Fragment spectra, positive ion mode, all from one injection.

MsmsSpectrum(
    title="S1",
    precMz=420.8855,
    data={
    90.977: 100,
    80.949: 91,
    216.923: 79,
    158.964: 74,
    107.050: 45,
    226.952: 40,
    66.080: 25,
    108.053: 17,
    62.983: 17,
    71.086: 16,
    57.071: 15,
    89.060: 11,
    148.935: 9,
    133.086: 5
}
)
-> Likely inorganic or metal-containing ion. RT 1606 s. Energy setting: 27.5.

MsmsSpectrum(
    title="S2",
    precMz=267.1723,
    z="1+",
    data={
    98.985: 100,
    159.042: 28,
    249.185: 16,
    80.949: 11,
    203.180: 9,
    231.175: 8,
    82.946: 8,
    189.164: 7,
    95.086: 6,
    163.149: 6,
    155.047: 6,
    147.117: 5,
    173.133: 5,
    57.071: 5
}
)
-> Tentatively Tributyl phosphate, CCCCOP(=O)(OCCCC)OCCCC (C12H27O4P, [M+H]+). Likely class: Organic phosphoric acids and derivatives. The spectrum may be mixed. RT 1606 s. Energy setting: 27.5.
Chance of each structure for C12H27O4P [M+H]+: Tributyl phosphate, CCCCOP(=O)(OCCCC)OCCCC: 56% | something else: 44%
Assigned peaks: 57.071: C4H9+ | 95.086: C7H11+ | 98.985: H4O4P+ | 147.117: C11H15+ | 155.047: C4H12O4P+ | 163.149: C12H19+

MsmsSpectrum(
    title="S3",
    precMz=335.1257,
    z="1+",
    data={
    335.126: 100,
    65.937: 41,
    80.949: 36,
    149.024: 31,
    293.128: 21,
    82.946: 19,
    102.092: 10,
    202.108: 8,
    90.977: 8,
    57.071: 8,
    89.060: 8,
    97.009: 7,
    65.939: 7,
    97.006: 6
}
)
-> Ion formula C19H20NaO4+; adduct and structure open. This ion alone may not settle the call. RT 1607 s. Energy setting: 27.5.

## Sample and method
Organism or sample type: Homo sapiens
MS platform: Thermo Q Exactive Orbitrap
Study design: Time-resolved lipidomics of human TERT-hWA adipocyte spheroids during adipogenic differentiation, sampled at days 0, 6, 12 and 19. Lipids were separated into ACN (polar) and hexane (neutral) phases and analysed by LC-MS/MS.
This injection: material: Adipocyte spheroids; treatment: adipogenic differentiation cocktail; strain: TERT-hWA; method: hexane phase; reversed phase C18; positive mode; time: day 12; extract: hexane phase
Title: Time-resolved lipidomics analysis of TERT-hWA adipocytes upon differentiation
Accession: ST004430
